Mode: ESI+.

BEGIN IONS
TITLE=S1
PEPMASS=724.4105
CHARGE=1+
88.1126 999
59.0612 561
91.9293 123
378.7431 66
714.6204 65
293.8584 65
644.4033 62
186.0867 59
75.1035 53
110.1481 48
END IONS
Small ions: 88.1126 C5H14N+, 59.0612 C2H7N2+. Formula: undetermined. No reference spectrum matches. RT 0.1 min.

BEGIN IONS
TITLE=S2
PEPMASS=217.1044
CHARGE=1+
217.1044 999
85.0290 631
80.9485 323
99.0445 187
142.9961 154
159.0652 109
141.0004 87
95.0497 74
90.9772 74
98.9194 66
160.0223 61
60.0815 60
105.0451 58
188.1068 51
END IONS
Formula: undetermined. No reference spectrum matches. RT 0.7 min.

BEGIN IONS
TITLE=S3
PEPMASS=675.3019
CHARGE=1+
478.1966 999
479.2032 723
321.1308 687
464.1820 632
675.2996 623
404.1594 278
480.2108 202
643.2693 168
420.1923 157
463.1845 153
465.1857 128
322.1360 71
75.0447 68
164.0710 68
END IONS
Small ions: 75.0447 C3H7O2+. Candidate ion formulas, none certain: C37H47N4O4S2+ (score 0.24, explains 100%). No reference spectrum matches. RT 0.7 min.

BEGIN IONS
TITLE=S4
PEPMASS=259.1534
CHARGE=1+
129.0184 999 C5H5O4+ (loss of C8H18O)
98.9759 158
230.2471 114
185.0810 101 C9H13O4+ (loss of C4H10O)
113.0598 97 C6H9O2+ (loss of C7H14O3)
116.9863 82
68.9979 80 C3HO2+ (loss of C10H22O3)
198.1849 73
57.0707 55 C4H9+
134.9967 48
176.0234 43
END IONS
Ion formula probably C13H23O5+. May be an in-source fragment. Estimated probability 0.70. RT 1.3 min.

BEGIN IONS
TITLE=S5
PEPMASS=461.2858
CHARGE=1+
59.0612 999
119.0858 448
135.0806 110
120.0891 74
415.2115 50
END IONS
Small ions: 119.0858 C9H11+, 59.0612 C2H7N2+. Candidate ion formulas, none certain: C22H41N2O8+ (score 0.10, explains 88%). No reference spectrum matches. RT 1.4 min.

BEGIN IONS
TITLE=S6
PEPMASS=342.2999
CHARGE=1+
59.0612 999
299.2578 765 C18H35O3+ (loss of C2H5N)
95.0860 697 C7H11+
81.0706 662 C6H9+
301.1406 425
69.0706 406 C5H9+
83.0864 355 C6H11+
71.0865 339 C5H11+
300.2626 329
67.0552 326 C5H7+
109.1019 287 C8H13+
97.1022 263 C7H13+
163.0763 246
105.0344 233 C7H5O+
END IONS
Composition C20H40NO3+; not identified further. Estimated probability 0.90. RT 1.5 min.

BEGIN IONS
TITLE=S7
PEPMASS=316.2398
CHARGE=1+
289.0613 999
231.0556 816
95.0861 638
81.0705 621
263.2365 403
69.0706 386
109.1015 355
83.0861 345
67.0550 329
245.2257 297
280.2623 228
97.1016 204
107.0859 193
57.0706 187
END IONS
Small ions: 109.1015 C8H13+, 107.0859 C8H11+, 97.1016 C7H13+, 95.0861 C7H11+, 83.0861 C6H11+, 81.0705 C6H9+, 69.0706 C5H9+, 67.0550 C5H7+, 57.0706 C4H9+. Formula: undetermined. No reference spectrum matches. RT 1.7 min.

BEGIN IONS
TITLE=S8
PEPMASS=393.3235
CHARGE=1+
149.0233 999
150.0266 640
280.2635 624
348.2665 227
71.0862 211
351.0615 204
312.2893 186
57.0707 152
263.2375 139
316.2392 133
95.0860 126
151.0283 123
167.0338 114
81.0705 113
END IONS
Precursor loses C2H7N to 348.2665. Small ions: 95.0860 C7H11+, 81.0705 C6H9+, 71.0862 C5H11+, 57.0707 C4H9+. Formula: undetermined. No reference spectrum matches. RT 1.8 min.

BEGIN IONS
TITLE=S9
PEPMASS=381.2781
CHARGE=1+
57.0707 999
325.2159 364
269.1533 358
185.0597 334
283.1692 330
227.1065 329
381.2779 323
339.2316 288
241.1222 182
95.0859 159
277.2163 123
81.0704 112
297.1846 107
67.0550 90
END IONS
Precursor loses C3H6 to 339.2316, C4H8 to 325.2159. Candidate ion formulas, none certain: C26H37O2+ (score 0.79, explains 94%). Under C26H37O2+: fragment formulas: 339.2316 C23H31O2+, 325.2159 C22H29O2+, 297.1846 C20H25O2+, 283.1692 C19H23O2+, 277.2163 C18H29O2+, 269.1533 C18H21O2+, 241.1222 C16H17O2+, 227.1065 C15H15O2+, 185.0597 C12H9O2+, 95.0859 C7H11+, 81.0704 C6H9+, 67.0550 C5H7+, 57.0707 C4H9+. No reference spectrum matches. RT 1.8 min.

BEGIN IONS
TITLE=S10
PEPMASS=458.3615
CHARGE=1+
381.2789 999 C26H37O2+ (loss of C3H11NO)
57.0707 998 C4H9+
339.2319 526
283.1691 459
227.1067 336 C15H15O2+
241.1220 269 C16H17O2+
185.0597 258 C12H9O2+
297.1858 210
269.1533 160
382.2803 149
325.2156 144
129.0549 96 C6H9O3+
71.0862 95 C5H11+
80.9485 94
END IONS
Ion formula probably C29H48NO3+. Estimated probability 0.70. RT 1.9 min.

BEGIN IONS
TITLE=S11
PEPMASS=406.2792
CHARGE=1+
59.0612 999
129.0182 527 C5H5O4+
185.0811 339 C9H13O4+
259.1543 306 C13H23O5+ (loss of C7H17NO2)
74.0972 227
69.0707 60 C5H9+
88.1127 58
73.0292 49 C3H5O2+
154.1824 47
END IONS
Ion formula probably C20H40NO7+. Estimated probability 0.72. RT 2.1 min.

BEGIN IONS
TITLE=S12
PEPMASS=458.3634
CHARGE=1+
301.1797 999 C19H25O3+ (loss of C10H23N)
217.0858 452 C13H13O3+
74.0971 319
357.2421 287 C23H33O3+ (loss of C6H15N)
342.2187 280 C22H30O3+•
286.1558 270 C18H22O3+•
259.1328 267 C16H19O3+ (loss of C13H29N)
57.0707 212 C4H9+
123.0443 200 C7H7O2+
302.1824 138
59.0612 113
358.2462 72
244.1095 64
129.0547 51 C6H9O3+
END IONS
Ion formula probably C29H48NO3+. Estimated probability 0.62. RT 2.5 min.

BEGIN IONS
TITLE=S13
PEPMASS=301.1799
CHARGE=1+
217.0857 999 C13H13O3+ (loss of C6H12)
123.0442 828 C7H7O2+ (loss of C12H18O)
301.1797 269 C19H25O3+ precursor
259.1318 250
202.0626 205 C12H10O3+•
218.0889 104
199.0758 86 C13H11O2+ (loss of C6H14O)
185.0598 77 C12H9O2+ (loss of C7H16O)
106.0657 72
102.0917 59
95.0498 54 C6H7O+
244.1099 54
END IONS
Ion formula probably C19H25O3+. Estimated probability 0.59. RT 2.5 min.

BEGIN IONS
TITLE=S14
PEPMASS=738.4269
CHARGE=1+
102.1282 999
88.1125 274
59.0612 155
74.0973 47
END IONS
Small ions: 102.1282 C6H16N+, 88.1125 C5H14N+, 59.0612 C2H7N2+. Formula: undetermined. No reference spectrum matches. RT 2.7 min.

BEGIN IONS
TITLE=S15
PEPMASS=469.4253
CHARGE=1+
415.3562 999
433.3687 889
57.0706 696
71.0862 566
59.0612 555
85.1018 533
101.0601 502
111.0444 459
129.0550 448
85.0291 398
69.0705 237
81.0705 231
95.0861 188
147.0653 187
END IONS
Small ions: 95.0861 C7H11+, 85.1018 C6H13+, 85.0291 C4H5O2+, 81.0705 C6H9+, 71.0862 C5H11+, 69.0705 C5H9+, 59.0612 C2H7N2+, 57.0706 C4H9+. Formula: undetermined. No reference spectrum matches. RT 3.3 min.

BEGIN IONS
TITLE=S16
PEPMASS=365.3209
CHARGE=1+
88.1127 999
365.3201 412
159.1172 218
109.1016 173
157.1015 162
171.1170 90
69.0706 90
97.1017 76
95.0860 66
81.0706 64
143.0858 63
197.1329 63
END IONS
Small ions: 171.1170 C13H15+, 159.1172 C12H15+, 157.1015 C12H13+, 143.0858 C11H11+, 109.1016 C8H13+, 97.1017 C7H13+, 95.0860 C7H11+, 88.1127 C5H14N+, 81.0706 C6H9+, 69.0706 C5H9+. Formula: undetermined. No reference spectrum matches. RT 3.4 min.

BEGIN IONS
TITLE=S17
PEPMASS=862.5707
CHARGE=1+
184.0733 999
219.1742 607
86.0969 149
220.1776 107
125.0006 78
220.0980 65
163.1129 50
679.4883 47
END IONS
Small ions: 163.1129 C11H15O+, 86.0969 C5H12N+. Formula: undetermined. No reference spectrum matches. RT 3.6 min.

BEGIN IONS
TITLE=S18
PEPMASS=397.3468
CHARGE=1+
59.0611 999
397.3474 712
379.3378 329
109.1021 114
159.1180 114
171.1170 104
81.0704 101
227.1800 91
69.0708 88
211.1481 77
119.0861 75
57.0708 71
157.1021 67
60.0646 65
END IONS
Composition C28H45O+; not identified further. RT 3.8 min.

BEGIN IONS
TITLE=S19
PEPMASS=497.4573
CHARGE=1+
71.0863 999 C5H11+
57.0707 949 C4H9+
181.0858 705
85.1018 642 C6H13+
129.0548 513 C6H9O3+
101.0602 405 C5H9O2+
111.0444 356 C6H7O2+
147.0653 327 C6H11O4+
149.0596 260
69.0706 244 C5H9+
97.1016 159 C7H13+
187.0334 157
311.2572 140 C19H35O3+ (loss of C12H26O)
182.0895 134
END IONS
Ion formula probably C31H61O4+. Estimated probability 0.74. RT 5.1 min.

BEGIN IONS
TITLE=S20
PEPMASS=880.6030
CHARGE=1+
184.0735 999
697.5378 643
86.0971 488 C5H12N+
880.6058 432 C49H87NO10P+ precursor
821.5322 264 C46H78O10P+ (loss of C3H9N)
698.5377 182
146.9819 104
125.0001 102 C2H6O4P+
822.5358 87
185.0765 50
71.0739 45
END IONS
Ion formula probably C49H87NO10P+. Estimated probability 0.63. RT 5.3 min.

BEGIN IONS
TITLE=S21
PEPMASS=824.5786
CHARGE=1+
184.0734 999
824.5749 464 C44H84NNaO9P+ precursor
641.5106 448
86.0970 396 C5H12N+
146.9818 218 C2H5NaO4P+
765.5038 197 C41H75NaO9P+ (loss of C3H9N)
642.5168 151
124.9999 92
766.5120 49
71.0736 42
60.0815 42 C3H10N+
81.0705 41 C6H9+
END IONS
Ion formula probably C44H84NNaO9P+. Another ion of the same compound would help confirm this. Estimated probability 0.84. RT 6.2 min.

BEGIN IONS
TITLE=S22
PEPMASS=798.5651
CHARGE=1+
184.0734 999
361.2733 605 C23H37O3+
502.2937 225 C25H45NO7P+
86.0970 200 C5H12N+
81.0705 116 C6H9+
125.0001 113 C2H6O4P+
95.0859 111 C7H11+
93.0704 102 C7H9+
67.0550 100 C5H7+
119.0856 99 C9H11+
91.0549 95 C7H7+
798.5624 88 C44H81NO9P+ precursor
79.0550 85 C6H7+
185.0771 80
END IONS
Tentatively the lipid PC 36:4;O (C44H80NO9P, [M+H]+). Estimated probability 0.56. RT 6.4 min.

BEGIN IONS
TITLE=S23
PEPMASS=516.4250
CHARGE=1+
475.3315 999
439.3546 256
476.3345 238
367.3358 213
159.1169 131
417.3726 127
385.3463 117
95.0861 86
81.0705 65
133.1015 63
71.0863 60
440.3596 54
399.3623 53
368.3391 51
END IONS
Composition C29H58NO6+; not identified further. This scan alone may not settle the call. Some main peaks are unassigned, so the spectrum may be mixed. RT 6.8 min.

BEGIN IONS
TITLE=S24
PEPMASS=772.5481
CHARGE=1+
361.2737 999 C23H37O3+
184.0734 667
502.2929 316 C25H45NO7P+
81.0705 223 C6H9+
67.0550 216 C5H7+
95.0861 212 C7H11+
362.2770 180
91.0547 163 C7H7+
119.0856 157 C9H11+
79.0549 150 C6H7+
93.0704 143 C7H9+
86.0970 139 C5H12N+
105.0705 108 C8H9+
133.1015 94 C10H13+
END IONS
Ion formula probably C42H79NO9P+. Estimated probability 0.59. RT 6.8 min.

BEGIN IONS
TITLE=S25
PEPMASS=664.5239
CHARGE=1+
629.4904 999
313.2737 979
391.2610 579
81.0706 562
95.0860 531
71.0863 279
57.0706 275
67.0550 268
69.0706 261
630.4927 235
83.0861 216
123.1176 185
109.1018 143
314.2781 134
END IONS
Precursor loses H2O + NH3 to 629.4904. Small ions: 123.1176 C9H15+, 109.1018 C8H13+, 95.0860 C7H11+, 83.0861 C6H11+, 81.0706 C6H9+, 71.0863 C5H11+, 69.0706 C5H9+, 67.0550 C5H7+, 57.0706 C4H9+. Candidate ion formulas, none certain: C38H70N3O6+ (score 0.18, explains 92%). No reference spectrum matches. RT 7.5 min.

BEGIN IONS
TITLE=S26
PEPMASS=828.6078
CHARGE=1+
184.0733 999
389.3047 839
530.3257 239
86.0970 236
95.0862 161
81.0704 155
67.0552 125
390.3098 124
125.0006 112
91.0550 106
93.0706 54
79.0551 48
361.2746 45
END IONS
Small ions: 95.0862 C7H11+, 93.0706 C7H9+, 91.0550 C7H7+, 86.0970 C5H12N+, 81.0704 C6H9+, 67.0552 C5H7+. Formula: undetermined. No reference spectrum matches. RT 8.6 min.

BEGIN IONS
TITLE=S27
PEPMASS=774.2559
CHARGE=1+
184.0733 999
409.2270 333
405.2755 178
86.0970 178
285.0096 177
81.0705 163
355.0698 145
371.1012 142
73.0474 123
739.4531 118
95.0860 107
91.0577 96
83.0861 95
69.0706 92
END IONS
Likely siloxane background ion. This scan alone may not settle the call. Estimated probability 0.77. RT 9.0 min.

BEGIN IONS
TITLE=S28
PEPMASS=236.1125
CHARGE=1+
159.0652 999 C7H11O4+ (loss of C2H7NO2)
113.0599 183 C6H9O2+ (loss of C3H9NO4)
57.0343 105 C3H5O+ (loss of C6H13NO5)
104.0710 105
219.0472 98
194.1543 55
END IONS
Likely triacetin, CC(=O)OCC(COC(C)=O)OC(C)=O or a close isomer (C9H14O6, [M+NH4]+). Estimated probability 0.84. RT 9.2 min.
Candidates for C9H14O6 [M+NH4]+, with the chance of each: triacetin, CC(=O)OCC(COC(C)=O)OC(C)=O 0.42; 1,1-diacetyloxypropan-2-yl acetate, CC(=O)OC(C)C(OC(C)=O)OC(C)=O 0.04; none of these 0.54

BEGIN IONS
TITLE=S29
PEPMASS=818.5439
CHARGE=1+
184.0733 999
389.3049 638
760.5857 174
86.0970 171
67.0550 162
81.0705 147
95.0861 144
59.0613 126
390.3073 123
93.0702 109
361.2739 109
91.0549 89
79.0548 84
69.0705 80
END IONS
Small ions: 95.0861 C7H11+, 93.0702 C7H9+, 91.0549 C7H7+, 86.0970 C5H12N+, 81.0705 C6H9+, 79.0548 C6H7+, 69.0705 C5H9+, 67.0550 C5H7+, 59.0613 C2H7N2+. Formula: undetermined. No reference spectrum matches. RT 9.2 min.

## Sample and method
Species: Homo sapiens
Preparation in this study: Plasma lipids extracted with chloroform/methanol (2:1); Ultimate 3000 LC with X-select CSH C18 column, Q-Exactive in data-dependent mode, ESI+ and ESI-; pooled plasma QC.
Material: plasma
Extract: chloroform/methanol (2:1)
Data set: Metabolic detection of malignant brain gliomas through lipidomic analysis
